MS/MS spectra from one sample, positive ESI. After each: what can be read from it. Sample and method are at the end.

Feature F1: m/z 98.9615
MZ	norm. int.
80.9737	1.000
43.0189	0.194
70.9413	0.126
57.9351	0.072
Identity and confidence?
Likely inorganic or metal-containing ion. Elutes at 88.1 min.

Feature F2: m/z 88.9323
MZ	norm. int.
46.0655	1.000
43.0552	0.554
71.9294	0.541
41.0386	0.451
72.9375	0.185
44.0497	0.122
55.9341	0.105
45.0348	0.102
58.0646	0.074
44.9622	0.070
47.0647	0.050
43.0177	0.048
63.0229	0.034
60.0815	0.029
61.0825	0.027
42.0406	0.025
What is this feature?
Likely iron adduct ion: FeHO2+. Elutes at 89.4 min.

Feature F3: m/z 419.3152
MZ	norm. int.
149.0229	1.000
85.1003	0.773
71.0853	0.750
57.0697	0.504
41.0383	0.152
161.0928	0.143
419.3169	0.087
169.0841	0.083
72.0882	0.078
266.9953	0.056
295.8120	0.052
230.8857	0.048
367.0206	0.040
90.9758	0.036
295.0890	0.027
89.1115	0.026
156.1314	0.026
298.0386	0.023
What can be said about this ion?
Tentative formulas, best first: C26H43O4+, score 0.79. The first would be C26H42O4 as [M+H]+. Under C26H43O4+: assigned ions: 149.0229 C8H5O3+, 85.1003 C6H13+, 71.0853 C5H11+, 57.0697 C4H9+, 41.0383 C3H5+. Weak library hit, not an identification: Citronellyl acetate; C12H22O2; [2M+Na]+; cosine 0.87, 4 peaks. Elutes at 88.1 min.

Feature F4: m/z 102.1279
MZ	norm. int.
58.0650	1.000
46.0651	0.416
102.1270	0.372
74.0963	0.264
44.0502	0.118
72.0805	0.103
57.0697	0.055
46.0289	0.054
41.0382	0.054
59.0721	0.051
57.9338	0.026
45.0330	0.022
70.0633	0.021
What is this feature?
Tentatively Triethylamine, CCN(CC)CC or a related isomer (C6H15N, [M+H]+). Likely class: Organonitrogen compounds. Elutes at 89.2 min.
Chance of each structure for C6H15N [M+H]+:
- Triethylamine, CCN(CC)CC 0.47
- none of these 0.53
Peaks:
- m/z 102.1270 C6H16N+ precursor
- m/z 74.0963 C4H12N+
- m/z 72.0805 C4H10N+
- m/z 58.0650 C3H8N+
- m/z 57.0697 C4H9+
- m/z 46.0651 C2H8N+
- m/z 44.0502 C2H6N+
- m/z 41.0382 C3H5+

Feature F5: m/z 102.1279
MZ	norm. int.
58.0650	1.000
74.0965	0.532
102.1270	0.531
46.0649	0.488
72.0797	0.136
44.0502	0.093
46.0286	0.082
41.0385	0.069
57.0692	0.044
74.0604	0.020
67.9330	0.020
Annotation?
Tentatively Triethylamine, CCN(CC)CC or a related isomer (C6H15N, [M+H]+). Likely class: Organonitrogen compounds. Elutes at 88.1 min.
Chance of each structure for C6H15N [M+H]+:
- Triethylamine, CCN(CC)CC 0.48
- none of these 0.52
Peaks:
- m/z 102.1270 C6H16N+ precursor
- m/z 74.0965 C4H12N+
- m/z 72.0797 C4H10N+
- m/z 58.0650 C3H8N+
- m/z 57.0692 C4H9+
- m/z 46.0649 C2H8N+
- m/z 44.0502 C2H6N+
- m/z 41.0385 C3H5+

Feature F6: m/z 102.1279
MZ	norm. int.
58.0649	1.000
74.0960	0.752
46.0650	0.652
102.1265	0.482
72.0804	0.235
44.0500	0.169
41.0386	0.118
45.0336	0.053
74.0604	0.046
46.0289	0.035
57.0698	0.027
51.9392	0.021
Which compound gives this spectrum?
Tentatively Triethylamine, CCN(CC)CC or a related isomer (C6H15N, [M+H]+). Elutes at 88.7 min.
Chance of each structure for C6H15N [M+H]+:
- Triethylamine, CCN(CC)CC 0.48
- none of these 0.52
Peaks:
- m/z 102.1265 C6H16N+ precursor
- m/z 74.0960 C4H12N+
- m/z 72.0804 C4H10N+
- m/z 58.0649 C3H8N+
- m/z 46.0650 C2H8N+
- m/z 44.0500 C2H6N+
- m/z 41.0386 C3H5+

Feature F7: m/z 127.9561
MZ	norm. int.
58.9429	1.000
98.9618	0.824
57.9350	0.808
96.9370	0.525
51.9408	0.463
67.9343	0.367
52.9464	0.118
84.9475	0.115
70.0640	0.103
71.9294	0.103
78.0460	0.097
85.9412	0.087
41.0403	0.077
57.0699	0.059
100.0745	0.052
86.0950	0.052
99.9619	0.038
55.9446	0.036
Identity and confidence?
Likely inorganic or metal-containing ion. Elutes at 89.3 min.

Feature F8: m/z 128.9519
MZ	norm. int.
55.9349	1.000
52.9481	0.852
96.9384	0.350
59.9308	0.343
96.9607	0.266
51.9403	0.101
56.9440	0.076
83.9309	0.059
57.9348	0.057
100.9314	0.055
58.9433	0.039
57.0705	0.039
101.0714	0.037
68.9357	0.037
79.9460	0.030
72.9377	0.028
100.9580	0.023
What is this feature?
Likely inorganic or metal-containing ion. Elutes at 89.5 min.

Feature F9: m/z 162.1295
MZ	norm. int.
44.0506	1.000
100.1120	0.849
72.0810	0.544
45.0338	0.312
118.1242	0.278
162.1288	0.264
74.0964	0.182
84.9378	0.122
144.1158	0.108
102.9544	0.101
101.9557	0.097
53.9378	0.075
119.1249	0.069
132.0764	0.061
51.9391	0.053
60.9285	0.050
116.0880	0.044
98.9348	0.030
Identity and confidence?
Fragments with one fitting formula: 100.1120 C6H14N+, 74.0964 C4H12N+, 72.0810 C4H10N+. Formula: undetermined. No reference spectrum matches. Elutes at 88.5 min.

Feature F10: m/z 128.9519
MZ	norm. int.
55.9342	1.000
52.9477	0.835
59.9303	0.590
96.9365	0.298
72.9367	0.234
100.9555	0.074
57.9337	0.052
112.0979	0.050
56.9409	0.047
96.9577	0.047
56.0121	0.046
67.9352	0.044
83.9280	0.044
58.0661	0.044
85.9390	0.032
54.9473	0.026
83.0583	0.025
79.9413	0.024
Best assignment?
Likely inorganic or metal-containing ion. Elutes at 88.7 min.

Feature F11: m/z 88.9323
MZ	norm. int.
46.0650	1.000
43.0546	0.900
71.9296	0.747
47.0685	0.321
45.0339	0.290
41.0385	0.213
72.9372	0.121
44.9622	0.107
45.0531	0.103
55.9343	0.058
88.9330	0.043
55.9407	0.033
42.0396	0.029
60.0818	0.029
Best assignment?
Likely iron adduct ion: FeHO2+. Elutes at 88.1 min.

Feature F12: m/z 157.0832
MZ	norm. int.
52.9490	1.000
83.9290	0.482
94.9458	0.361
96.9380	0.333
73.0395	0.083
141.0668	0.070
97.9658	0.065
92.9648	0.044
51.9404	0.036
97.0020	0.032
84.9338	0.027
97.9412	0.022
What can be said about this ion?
Likely inorganic or metal-containing ion. Elutes at 88.6 min.

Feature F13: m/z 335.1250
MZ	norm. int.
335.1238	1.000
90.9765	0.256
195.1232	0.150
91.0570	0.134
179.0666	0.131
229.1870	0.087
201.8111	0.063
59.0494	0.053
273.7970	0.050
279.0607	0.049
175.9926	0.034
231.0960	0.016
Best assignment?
Tentative composition C19H20NaO4+. Elutes at 88.9 min.

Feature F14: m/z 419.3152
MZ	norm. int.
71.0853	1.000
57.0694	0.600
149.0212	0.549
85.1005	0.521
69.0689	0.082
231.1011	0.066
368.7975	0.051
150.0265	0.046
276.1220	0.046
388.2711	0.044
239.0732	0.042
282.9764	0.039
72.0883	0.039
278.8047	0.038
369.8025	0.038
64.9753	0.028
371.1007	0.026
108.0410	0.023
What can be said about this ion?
Tentative composition C26H43O4+. The call may need more than this one scan. Elutes at 88.8 min.
Peaks:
- m/z 85.1005 C6H13+
- m/z 71.0853 C5H11+
- m/z 69.0689 C5H9+
- m/z 57.0694 C4H9+

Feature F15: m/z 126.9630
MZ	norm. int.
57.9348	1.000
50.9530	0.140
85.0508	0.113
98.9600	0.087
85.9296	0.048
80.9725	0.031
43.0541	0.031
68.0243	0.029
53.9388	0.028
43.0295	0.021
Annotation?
Likely inorganic or metal-containing ion. Elutes at 89.0 min.

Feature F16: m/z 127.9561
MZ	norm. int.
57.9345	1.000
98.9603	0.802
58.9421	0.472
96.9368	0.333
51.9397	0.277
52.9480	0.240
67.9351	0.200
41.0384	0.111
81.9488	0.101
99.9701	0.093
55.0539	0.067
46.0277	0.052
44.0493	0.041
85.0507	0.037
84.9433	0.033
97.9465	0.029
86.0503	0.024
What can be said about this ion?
Likely inorganic or metal-containing ion. Elutes at 88.7 min.

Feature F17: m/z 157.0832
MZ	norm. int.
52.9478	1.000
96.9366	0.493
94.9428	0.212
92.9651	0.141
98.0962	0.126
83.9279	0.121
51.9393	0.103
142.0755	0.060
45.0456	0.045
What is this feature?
Likely inorganic or metal-containing ion. Elutes at 89.2 min.

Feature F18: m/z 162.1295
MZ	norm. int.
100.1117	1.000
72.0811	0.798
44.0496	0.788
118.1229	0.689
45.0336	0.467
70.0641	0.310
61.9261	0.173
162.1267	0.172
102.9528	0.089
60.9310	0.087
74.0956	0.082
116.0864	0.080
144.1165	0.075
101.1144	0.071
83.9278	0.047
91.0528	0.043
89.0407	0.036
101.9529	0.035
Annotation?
Fragments with one fitting formula: 100.1117 C6H14N+, 74.0956 C4H12N+, 72.0811 C4H10N+, 44.0496 C2H6N+. Formula: undetermined. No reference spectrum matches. Elutes at 89.1 min.

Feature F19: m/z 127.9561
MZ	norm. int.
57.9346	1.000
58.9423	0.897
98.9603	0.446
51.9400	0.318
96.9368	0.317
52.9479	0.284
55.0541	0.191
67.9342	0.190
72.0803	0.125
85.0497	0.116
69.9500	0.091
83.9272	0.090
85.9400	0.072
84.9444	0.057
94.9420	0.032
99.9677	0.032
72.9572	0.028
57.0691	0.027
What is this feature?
Likely inorganic or metal-containing ion. Elutes at 88.2 min.

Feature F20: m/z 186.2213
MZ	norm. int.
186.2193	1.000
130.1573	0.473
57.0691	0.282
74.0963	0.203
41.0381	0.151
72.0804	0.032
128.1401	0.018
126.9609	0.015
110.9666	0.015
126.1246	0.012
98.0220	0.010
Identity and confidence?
Fragments with one fitting formula: 74.0963 C4H12N+, 72.0804 C4H10N+, 57.0691 C4H9+. Formula: undetermined. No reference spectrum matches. Elutes at 89.6 min.

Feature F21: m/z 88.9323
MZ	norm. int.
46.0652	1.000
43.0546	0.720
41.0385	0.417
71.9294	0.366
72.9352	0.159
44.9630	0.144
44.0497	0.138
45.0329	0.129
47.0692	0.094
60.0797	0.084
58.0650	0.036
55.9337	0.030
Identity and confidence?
Likely iron adduct ion: FeHO2+. Elutes at 88.8 min.

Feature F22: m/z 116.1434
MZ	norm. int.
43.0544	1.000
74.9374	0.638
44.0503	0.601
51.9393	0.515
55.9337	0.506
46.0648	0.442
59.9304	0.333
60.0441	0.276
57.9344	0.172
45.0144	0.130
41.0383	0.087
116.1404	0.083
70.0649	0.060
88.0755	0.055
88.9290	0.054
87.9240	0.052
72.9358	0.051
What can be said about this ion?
Ion C7H18N+, likely [M+H]+ of C7H17N; structure open. Some main peaks are unassigned, so the spectrum may be mixed. Elutes at 89.0 min.

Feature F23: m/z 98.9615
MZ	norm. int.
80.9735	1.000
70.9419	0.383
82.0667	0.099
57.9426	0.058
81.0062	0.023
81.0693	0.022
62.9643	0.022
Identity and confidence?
Likely inorganic or metal-containing ion. Elutes at 89.1 min.

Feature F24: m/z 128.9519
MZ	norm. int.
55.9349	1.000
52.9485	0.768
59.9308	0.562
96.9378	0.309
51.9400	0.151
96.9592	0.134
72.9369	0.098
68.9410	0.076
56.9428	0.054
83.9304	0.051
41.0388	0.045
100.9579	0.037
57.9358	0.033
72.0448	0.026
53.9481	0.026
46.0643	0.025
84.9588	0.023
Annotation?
Likely inorganic or metal-containing ion. Elutes at 89.4 min.

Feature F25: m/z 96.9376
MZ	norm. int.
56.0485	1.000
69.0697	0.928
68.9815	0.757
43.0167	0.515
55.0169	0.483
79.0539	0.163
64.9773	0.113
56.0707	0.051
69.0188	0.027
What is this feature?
Formula: undetermined. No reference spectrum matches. Elutes at 88.7 min.

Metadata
Sample origin: Homo sapiens
Acquired on: 6545 Q-TOF LC/MS
Title: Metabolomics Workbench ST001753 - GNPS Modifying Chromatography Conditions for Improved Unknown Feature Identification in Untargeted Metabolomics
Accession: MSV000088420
